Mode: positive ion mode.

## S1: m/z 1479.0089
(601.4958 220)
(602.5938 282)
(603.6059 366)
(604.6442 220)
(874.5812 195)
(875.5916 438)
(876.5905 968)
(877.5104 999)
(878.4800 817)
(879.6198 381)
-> Tentative composition C81H148NaO17P2+. The selected precursor is its M+1 isotope peak. Observed at 3917 s.

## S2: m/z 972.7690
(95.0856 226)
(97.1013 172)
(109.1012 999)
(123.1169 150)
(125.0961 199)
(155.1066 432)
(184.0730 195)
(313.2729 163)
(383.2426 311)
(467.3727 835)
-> Low-mass fragments fit 155.1066 C9H15O2+, 125.0961 C8H13O+, 123.1169 C9H15+, 109.1012 C8H13+, 97.1013 C7H13+, 95.0856 C7H11+. Formula: undetermined. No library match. Observed at 3952 s.

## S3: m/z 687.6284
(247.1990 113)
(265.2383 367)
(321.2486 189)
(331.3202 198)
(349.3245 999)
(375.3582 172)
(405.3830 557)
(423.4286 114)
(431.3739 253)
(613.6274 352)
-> The ion is C45H83O4+. A better scan would help confirm this. Observed at 3959 s.

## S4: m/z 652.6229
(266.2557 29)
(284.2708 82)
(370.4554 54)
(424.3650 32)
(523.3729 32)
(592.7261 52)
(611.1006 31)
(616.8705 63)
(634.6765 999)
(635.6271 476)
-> Tentative composition C41H82NO4+. Observed at 3966 s.

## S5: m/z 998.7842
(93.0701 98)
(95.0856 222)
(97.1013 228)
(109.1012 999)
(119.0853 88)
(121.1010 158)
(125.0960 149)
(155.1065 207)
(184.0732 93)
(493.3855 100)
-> Low-mass fragments fit 155.1065 C9H15O2+, 125.0960 C8H13O+, 121.1010 C9H13+, 119.0853 C9H11+, 109.1012 C8H13+, 97.1013 C7H13+, 95.0856 C7H11+, 93.0701 C7H9+. Formula: undetermined. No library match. Observed at 3966 s.

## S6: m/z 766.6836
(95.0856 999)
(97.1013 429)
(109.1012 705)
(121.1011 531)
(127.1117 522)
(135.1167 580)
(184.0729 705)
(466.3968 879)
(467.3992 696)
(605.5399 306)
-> Low-mass fragments fit 135.1167 C10H15+, 127.1117 C8H15O+, 121.1011 C9H13+, 109.1012 C8H13+, 97.1013 C7H13+, 95.0856 C7H11+. Formula: undetermined. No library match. Observed at 4009 s.

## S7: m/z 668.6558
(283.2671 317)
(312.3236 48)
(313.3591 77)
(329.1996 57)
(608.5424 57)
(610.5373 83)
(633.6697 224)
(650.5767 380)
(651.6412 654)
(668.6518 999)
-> Tentative composition C42H86NO4+. A better scan would help confirm this. Some main peaks are unassigned, so the spectrum may be mixed. Observed at 4020 s.

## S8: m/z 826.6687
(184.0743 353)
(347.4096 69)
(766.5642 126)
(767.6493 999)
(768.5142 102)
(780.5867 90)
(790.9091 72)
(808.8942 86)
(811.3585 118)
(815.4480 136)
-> Tentative composition C48H93NO7P+. Observed at 4021 s.

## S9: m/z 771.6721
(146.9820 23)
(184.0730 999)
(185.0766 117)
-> Probably SM 40:0;O2, C45H93N2O6P, as [M+H-H2O]+. Observed at 4025 s.
Assigned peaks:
m/z 184.0730 C5H15NO4P+

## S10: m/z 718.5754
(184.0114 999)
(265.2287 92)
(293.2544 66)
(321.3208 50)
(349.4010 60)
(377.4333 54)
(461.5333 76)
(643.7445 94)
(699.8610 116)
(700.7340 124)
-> Tentative composition C40H81NO7P+. A better scan would help confirm this. Observed at 4031 s.

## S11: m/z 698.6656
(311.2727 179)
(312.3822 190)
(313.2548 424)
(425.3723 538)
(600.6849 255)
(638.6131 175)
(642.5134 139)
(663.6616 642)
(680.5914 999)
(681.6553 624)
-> Tentative composition C43H88NO5+. Observed at 4041 s.

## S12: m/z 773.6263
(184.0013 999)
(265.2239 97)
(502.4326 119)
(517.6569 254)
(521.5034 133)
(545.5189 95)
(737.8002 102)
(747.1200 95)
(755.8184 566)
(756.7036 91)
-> Tentative composition C44H87NO7P+. The selected precursor is its M+1 isotope peak. Observed at 4063 s.

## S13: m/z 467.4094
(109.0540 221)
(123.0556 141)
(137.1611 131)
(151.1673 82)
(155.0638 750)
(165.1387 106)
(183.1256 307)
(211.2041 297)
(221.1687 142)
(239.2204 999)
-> Low-mass fragments fit 165.1387 C10H17N2+, 123.0556 C6H7N2O+. Formula: undetermined. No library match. Observed at 4077 s.

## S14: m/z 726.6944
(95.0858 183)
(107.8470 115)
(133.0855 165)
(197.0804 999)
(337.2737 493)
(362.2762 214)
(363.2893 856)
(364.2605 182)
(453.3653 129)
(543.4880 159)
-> Low-mass fragments fit 95.0858 C7H11+. Ranked ion formulas (unconfirmed): C45H92NO5+ 0.45. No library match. Observed at 4120 s.

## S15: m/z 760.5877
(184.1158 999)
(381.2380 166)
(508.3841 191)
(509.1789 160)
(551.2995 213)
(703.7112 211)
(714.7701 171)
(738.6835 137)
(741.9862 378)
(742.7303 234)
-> Tentative composition C42H83NO8P+. A better scan would help confirm this. Observed at 4121 s.

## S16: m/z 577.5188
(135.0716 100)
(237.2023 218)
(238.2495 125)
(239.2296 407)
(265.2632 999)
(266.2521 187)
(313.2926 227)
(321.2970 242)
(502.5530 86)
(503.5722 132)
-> The ion is C37H69O4+. A better scan would help confirm this. Observed at 4141 s.

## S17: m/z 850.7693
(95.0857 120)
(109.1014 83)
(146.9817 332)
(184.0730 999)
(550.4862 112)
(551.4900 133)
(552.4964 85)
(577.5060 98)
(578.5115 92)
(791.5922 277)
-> Low-mass fragments fit 109.1014 C8H13+, 95.0857 C7H11+. Formula: undetermined. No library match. Observed at 4153 s.

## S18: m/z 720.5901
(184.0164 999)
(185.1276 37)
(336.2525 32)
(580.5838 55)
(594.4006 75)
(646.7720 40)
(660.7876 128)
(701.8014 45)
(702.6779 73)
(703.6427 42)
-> Tentative composition C40H83NO7P+. Observed at 4162 s.
Assigned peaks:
m/z 184.0164 C7H7NO3P+

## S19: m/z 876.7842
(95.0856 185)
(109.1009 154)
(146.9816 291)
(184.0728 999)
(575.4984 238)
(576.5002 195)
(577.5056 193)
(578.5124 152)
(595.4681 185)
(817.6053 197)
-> Low-mass fragments fit 109.1009 C8H13+, 95.0856 C7H11+. Formula: undetermined. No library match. Observed at 4165 s.

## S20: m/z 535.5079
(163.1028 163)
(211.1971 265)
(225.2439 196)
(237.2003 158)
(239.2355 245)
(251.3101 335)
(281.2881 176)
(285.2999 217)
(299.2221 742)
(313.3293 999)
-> Formula: undetermined. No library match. Observed at 4181 s.

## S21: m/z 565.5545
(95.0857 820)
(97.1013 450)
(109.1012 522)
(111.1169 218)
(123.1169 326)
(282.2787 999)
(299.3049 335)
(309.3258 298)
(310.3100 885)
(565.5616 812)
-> Low-mass fragments fit 123.1169 C9H15+, 111.1169 C8H15+, 109.1012 C8H13+, 97.1013 C7H13+, 95.0857 C7H11+. Formula: undetermined. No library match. Observed at 4184 s.

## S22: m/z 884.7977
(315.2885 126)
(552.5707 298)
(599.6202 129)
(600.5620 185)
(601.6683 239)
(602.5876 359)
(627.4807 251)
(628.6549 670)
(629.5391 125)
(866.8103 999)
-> Tentative composition C57H104NO5+. The selected precursor is its M+2 isotope peak. Observed at 4230 s.

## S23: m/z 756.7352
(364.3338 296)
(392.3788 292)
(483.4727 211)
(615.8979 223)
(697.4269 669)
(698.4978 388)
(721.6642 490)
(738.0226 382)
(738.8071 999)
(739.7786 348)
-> Tentative composition C47H96NO5+. The selected precursor is its M+2 isotope peak. Observed at 4230 s.

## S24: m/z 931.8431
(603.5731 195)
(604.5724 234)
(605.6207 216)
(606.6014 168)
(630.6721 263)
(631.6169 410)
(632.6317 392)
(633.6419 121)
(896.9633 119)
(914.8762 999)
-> Tentative composition C58H111N2O6+. This ion alone may not settle the call. Observed at 4259 s.

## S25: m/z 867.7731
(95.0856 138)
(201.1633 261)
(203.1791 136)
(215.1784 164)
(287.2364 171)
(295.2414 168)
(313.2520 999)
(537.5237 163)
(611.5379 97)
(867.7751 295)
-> Low-mass fragments fit 95.0856 C7H11+. Formula: undetermined. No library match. Observed at 4271 s.

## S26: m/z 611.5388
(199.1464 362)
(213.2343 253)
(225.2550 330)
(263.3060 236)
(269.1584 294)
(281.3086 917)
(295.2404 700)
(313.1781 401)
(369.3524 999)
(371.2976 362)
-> Tentative composition C39H72NaO3+. This ion alone may not settle the call. Observed at 4272 s.

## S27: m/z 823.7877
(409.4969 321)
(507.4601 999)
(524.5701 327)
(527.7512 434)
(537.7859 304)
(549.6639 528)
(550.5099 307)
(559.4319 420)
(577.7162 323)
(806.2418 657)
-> Tentative composition C51H103N2O5+. This ion alone may not settle the call. Observed at 4277 s.

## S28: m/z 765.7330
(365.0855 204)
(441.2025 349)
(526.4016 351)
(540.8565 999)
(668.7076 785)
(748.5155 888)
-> Tentative composition C49H97O5+. This ion alone may not settle the call. Observed at 4277 s.

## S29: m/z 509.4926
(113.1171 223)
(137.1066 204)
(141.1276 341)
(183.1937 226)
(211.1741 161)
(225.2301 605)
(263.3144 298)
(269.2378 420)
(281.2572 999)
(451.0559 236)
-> Low-mass fragments fit 141.1276 C9H17O+, 137.1066 C8H13N2+. Formula: undetermined. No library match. Observed at 4282 s.

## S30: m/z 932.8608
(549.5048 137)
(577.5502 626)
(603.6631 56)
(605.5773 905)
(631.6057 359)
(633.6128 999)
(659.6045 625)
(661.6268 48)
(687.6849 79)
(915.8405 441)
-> The ion is C59H114NO6+. A better scan would help confirm this. Observed at 4319 s.

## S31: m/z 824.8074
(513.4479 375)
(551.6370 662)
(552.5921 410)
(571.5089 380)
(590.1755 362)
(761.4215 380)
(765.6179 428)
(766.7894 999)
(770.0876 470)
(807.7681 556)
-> Tentative composition C52H106NO5+. A better scan would help confirm this. Some main peaks are unassigned, so the spectrum may be mixed. Observed at 4334 s.

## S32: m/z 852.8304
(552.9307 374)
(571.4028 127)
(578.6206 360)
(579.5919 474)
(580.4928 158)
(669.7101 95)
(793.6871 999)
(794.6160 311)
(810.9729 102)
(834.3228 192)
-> Tentative composition C54H108NO5+. The selected precursor is its M+2 isotope peak. Observed at 4337 s.

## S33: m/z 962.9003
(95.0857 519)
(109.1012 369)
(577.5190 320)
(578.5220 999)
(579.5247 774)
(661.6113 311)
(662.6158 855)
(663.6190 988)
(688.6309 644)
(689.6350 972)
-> Low-mass fragments fit 109.1012 C8H13+, 95.0857 C7H11+. Formula: undetermined. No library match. Observed at 4358 s.

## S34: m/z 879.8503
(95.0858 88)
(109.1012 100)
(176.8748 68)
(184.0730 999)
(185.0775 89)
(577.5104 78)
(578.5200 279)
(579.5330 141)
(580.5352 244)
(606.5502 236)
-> Low-mass fragments fit 109.1012 C8H13+, 95.0858 C7H11+. Formula: undetermined. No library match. Observed at 4360 s.

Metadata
Source: Homo sapiens
Acquired on: LTQ Orbitrap Velos
Method: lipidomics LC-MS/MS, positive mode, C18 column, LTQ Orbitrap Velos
Time: 36 h
Extract: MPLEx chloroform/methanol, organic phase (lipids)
Strain: Calu-3
Material: cultured lung cells, lipid extract
Treatment: mock infection
Project: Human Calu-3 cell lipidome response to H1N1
